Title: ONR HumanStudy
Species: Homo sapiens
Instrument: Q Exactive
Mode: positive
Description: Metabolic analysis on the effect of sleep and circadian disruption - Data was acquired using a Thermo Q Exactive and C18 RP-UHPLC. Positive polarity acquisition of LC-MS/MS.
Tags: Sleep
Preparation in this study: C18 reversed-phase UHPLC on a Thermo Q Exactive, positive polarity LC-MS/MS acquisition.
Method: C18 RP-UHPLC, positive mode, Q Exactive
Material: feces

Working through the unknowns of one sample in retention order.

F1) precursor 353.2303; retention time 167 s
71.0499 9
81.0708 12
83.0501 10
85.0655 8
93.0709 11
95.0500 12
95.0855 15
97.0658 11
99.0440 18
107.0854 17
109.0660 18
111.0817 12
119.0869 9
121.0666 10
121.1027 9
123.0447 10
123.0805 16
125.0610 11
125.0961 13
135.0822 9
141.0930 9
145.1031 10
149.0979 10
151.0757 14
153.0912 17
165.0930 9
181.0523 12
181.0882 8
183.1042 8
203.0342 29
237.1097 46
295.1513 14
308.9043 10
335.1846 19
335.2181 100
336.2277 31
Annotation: Neutral losses: H2O to 335.2181. Low-mass fragments fit 123.0447 C7H7O2+, 107.0854 C8H11+, 97.0658 C6H9O+, 95.0855 C7H11+, 95.0500 C6H7O+, 93.0709 C7H9+, 85.0655 C5H9O+, 83.0501 C5H7O+, 81.0708 C6H9+, 71.0499 C4H7O+. Candidate ion formulas, none certain: C15H33N2O7+, score 0.37; C18H34NaO5+, score 0.11.

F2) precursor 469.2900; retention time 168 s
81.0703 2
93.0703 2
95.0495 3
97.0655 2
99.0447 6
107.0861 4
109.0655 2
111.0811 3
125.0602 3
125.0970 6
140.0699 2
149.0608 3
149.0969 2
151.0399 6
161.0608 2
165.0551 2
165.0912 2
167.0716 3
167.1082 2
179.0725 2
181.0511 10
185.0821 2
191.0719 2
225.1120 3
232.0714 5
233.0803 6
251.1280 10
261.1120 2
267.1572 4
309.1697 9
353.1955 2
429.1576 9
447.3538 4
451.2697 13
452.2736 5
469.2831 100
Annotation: Low-mass fragments fit 149.0969 C10H13O+, 125.0602 C7H9O2+, 111.0811 C7H11O+, 109.0655 C7H9O+, 107.0861 C8H11+, 99.0447 C5H7O2+, 97.0655 C6H9O+, 93.0703 C7H9+, 81.0703 C6H9+.

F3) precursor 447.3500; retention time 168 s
59.0498 19 C3H7O+
71.0500 23 C4H7O+
81.0708 22 C6H9+
83.0498 18 C5H7O+
93.0706 26 C7H9+
95.0500 29 C6H7O+
95.0860 12 C7H11+
97.0657 28 C6H9O+
99.0450 51 C5H7O2+
105.0708 12 C8H9+
107.0866 29 C8H11+
109.0660 33
109.1019 11 C8H13+
111.0818 26
121.1017 19
123.0821 28
125.0963 66
127.0770 25
127.1134 25
135.0817 11
137.0613 26
143.1084 32
153.0933 31
155.1083 21
163.1133 12
165.0927 19
167.0719 12
167.1084 21
181.0497 100 C9H9O4+
183.1030 15
193.0874 11
209.1176 39 C12H17O3+
251.1301 11
377.2367 20
395.2452 11
447.3494 11 C28H47O4+ precursor
Annotation: Best ion formula, uncertain: C28H47O4+. This scan alone may not settle the call. Estimated probability 0.56.

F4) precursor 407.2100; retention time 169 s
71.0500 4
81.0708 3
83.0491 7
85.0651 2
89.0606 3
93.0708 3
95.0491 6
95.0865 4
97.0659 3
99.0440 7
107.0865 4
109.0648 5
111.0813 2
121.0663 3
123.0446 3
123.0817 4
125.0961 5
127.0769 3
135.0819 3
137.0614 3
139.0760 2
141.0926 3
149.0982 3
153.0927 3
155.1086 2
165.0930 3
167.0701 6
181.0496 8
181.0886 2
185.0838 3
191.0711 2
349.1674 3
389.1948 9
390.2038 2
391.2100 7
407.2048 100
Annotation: Low-mass fragments fit 123.0446 C7H7O2+, 111.0813 C7H11O+, 107.0865 C8H11+, 97.0659 C6H9O+, 95.0865 C7H11+, 93.0708 C7H9+, 89.0606 C4H9O2+, 81.0708 C6H9+, 71.0500 C4H7O+. Often a marker: 89.0606 (polyethylene glycol unit); isomers are possible.

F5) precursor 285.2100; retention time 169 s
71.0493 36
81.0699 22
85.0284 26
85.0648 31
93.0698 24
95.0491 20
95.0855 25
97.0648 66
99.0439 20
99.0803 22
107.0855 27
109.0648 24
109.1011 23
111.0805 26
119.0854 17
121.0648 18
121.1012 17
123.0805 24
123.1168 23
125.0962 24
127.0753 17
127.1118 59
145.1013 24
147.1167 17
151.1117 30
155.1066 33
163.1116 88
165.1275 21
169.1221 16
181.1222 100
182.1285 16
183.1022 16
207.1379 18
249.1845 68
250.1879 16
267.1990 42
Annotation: Neutral losses: H2O to 267.1990. Low-mass fragments fit 123.1168 C9H15+, 109.1011 C8H13+, 107.0855 C8H11+, 95.0855 C7H11+, 93.0698 C7H9+, 85.0284 C4H5O2+, 81.0699 C6H9+.

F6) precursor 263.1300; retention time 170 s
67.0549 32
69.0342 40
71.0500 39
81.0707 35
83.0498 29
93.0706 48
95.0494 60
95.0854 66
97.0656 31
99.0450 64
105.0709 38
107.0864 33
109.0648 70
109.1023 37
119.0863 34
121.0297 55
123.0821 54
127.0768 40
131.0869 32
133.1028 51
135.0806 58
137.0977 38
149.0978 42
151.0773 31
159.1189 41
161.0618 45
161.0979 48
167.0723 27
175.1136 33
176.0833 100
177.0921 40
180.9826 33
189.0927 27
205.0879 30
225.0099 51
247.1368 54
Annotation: Neutral losses: C5H8O4 to 131.0869. Low-mass fragments fit 119.0863 C9H11+, 107.0864 C8H11+, 105.0709 C8H9+, 99.0450 C5H7O2+, 97.0656 C6H9O+, 95.0854 C7H11+, 93.0706 C7H9+, 83.0498 C5H7O+, 81.0707 C6H9+, 71.0500 C4H7O+, 69.0342 C4H5O+, 67.0549 C5H7+.

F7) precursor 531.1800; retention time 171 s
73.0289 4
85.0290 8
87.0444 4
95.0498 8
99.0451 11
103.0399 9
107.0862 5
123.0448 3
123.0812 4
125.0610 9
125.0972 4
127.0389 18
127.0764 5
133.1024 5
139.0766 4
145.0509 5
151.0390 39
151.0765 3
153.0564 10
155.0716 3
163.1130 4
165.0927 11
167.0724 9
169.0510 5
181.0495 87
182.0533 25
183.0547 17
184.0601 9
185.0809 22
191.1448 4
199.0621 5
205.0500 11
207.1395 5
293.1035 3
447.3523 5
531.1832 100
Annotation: Low-mass fragments fit 127.0764 C7H11O2+, 107.0862 C8H11+, 99.0451 C5H7O2+, 95.0498 C6H7O+, 85.0290 C4H5O2+.

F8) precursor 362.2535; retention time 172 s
59.0495 65 C3H7O+
71.0494 44 C4H7O+
81.0700 38 C6H9+
83.0493 35 C5H7O+
85.0647 36 C5H9O+
93.0698 42 C7H9+
95.0491 36 C6H7O+
95.0857 36 C7H11+
97.0647 29 C6H9O+
99.0441 84 C5H7O2+
99.0803 30 C6H11O+
101.0597 31 C5H9O2+
107.0855 61 C8H11+
109.0648 48 C7H9O+
111.0816 26
119.0855 28 C9H11+
121.1012 31
123.0804 45
125.0961 77
127.0754 56 C7H11O2+
127.1116 25 C8H15O+
133.1012 30 C10H13+
135.0805 32 C9H11O+
141.0912 25 C8H13O2+
143.1066 36 C8H15O2+
149.0981 32
153.0911 32 C9H13O2+
163.1114 27 C11H15O+
167.0702 100 C9H11O3+
181.0496 76 C9H9O4+
181.0859 33 C10H13O3+
209.1538 48
273.1837 28 C18H25O2+ (loss of H11NO4)
291.1945 62 C18H27O3+ (loss of H9NO3)
309.2043 66 C18H29O4+ (loss of 2 H2O + NH3)
327.2216 37
Annotation: Likely formula C18H32O6 ([M+NH4]+, ion C18H36NO6+). This scan alone may not settle the call. Estimated probability 0.92.
Ranked candidates for C18H32O6 [M+NH4]+: 0.05 delta14-10-PhytoF, CCC(O)C=CC1OC(C(O)CCCCCCCC(=O)O)CC1O | 0.05 delta14-9-PhytoF, CCC(O)C=CC(O)C1CC(O)C(CCCCCCCC(=O)O)O1 | 0.03 FA 18:2+4O, CCC(O)C1CC(O)C(C=CC(O)CCCCCCCC(=O)O)O1 | 0.87 none of these

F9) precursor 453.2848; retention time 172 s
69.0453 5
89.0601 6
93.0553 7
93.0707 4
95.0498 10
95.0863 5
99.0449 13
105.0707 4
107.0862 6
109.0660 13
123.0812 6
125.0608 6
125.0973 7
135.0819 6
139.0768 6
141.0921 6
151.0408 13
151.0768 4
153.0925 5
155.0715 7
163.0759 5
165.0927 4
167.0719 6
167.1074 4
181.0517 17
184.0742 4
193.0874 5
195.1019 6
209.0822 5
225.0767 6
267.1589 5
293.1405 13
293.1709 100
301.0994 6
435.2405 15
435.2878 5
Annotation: Low-mass fragments fit 141.0921 C8H13O2+, 125.0608 C7H9O2+, 107.0862 C8H11+, 99.0449 C5H7O2+, 95.0863 C7H11+, 95.0498 C6H7O+, 93.0553 C3H9O3+, 89.0601 C4H9O2+.

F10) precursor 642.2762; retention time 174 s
155.0703 4 C8H11O3+
181.0496 100 C9H9O4+
182.0530 12
199.0603 8 C9H11O5+
205.0471 10
265.1430 17 C15H21O4+
266.1465 4
343.1024 7 C15H19O9+
Annotation: [M+NH4]+ of C30H40O14; a weak lead is COc1cc(C(=O)OCC2OC(OC3CC4(C)COC(C)(C3)C4(O)C=CC(C)=CC(=O)O)C(O)C(O)C2O)cc(OC)c1O or something close to it. Estimated probability 0.56.
Ranked candidates for C30H40O14 [M+NH4]+: 0.56 COc1cc(C(=O)OCC2OC(OC3CC4(C)COC(C)(C3)C4(O)C=CC(C)=CC(=O)O)C(O)C(O)C2O)cc(OC)c1O | 0.44 none of these

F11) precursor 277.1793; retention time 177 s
71.0493 12 C4H7O+
81.0700 21 C6H9+
93.0700 14 C7H9+
95.0855 19 C7H11+
97.0650 14 C6H9O+
99.0440 12 C5H7O2+
105.0699 17 C8H9+
107.0856 26 C8H11+
109.0648 14 C7H9O+
109.1013 53 C8H13+
111.0805 14 C7H11O+
113.0599 13 C6H9O2+
119.0857 14 C9H11+
121.0649 12 C8H9O+
121.1014 19
123.0804 13
124.0871 20
125.0599 60 C7H9O2+
125.0964 12
127.1119 17 C8H15O+
133.1013 21 C10H13+
135.0806 12 C9H11O+
137.0964 28 C9H13O+
145.1016 12 C11H13+
147.1169 13 C11H15+
149.0960 13 C10H13O+
156.0114 15
183.9122 17
191.1432 21 C13H19O+ (loss of C4H6O2)
204.0437 35
209.1568 17
213.9228 100
227.1640 30 C13H23O3+ (loss of C4H2)
231.9330 23
232.1693 25
236.9383 20
Annotation: The ion is C17H25O3+. Estimated probability 0.99.

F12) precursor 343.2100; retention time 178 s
59.0496 25 C3H7O+
71.0495 9 C4H7O+
81.0335 8 C5H5O+
81.0700 8 C6H9+
83.0492 11 C5H7O+
93.0700 9 C7H9+
95.0491 9 C6H7O+
95.0856 12 C7H11+
97.0649 11 C6H9O+
99.0440 17 C5H7O2+
107.0856 13 C8H11+
109.0649 13 C7H9O+
111.0817 14
121.1012 8
123.0805 13
125.0613 8
125.0962 19
127.0754 15 C7H11O2+
133.1013 8 C10H13+
135.0822 8
137.0602 8 C8H9O2+
139.0756 8 C8H11O2+
141.0914 10 C8H13O2+
149.0962 8 C10H13O+
153.0911 12 C9H13O2+
155.0704 7 C8H11O3+
163.1118 10 C11H15O+
165.0912 8 C10H13O2+
169.0867 7 C9H13O3+
181.0496 100 C9H9O4+
182.0532 11
183.1042 8
289.1841 7
291.1632 12
307.1945 9
309.1739 15
Annotation: Likely formula C18H30O6 ([M+H]+, ion C18H31O6+). Estimated probability 0.80.

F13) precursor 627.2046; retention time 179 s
121.0299 4
167.0726 9
181.0495 7 C9H9O4+
191.0732 4
205.0472 100 C9H10NaO4+
206.0506 12
319.1568 3
415.1442 5
429.1600 4
627.2047 15 C30H36NaO13+ precursor
Annotation: Likely formula C30H36O13 ([M+Na]+, ion C30H36NaO13+). This ion alone may not settle the call. Estimated probability 0.87.

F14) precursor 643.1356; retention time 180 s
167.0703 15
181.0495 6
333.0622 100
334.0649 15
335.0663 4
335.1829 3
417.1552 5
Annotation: [2M+Na]+ of C12H14N4O4S, probably Sulfadimethoxine, COc1cc(NS(=O)(=O)c2ccc(N)cc2)nc(OC)n1. This ion alone may not settle the call. Estimated probability 0.73.

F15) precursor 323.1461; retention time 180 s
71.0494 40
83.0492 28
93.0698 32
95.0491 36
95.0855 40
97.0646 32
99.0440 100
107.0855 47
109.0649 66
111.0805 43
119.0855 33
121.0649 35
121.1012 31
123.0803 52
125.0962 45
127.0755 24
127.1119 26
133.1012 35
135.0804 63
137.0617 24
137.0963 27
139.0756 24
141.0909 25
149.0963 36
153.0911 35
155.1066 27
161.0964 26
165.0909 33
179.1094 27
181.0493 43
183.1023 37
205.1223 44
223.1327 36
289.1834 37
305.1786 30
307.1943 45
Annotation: Low-mass fragments fit 133.1012 C10H13+, 119.0855 C9H11+, 107.0855 C8H11+, 95.0855 C7H11+, 93.0698 C7H9+. Candidate ion formulas, none certain: C15H24NaO6+, score 0.08.
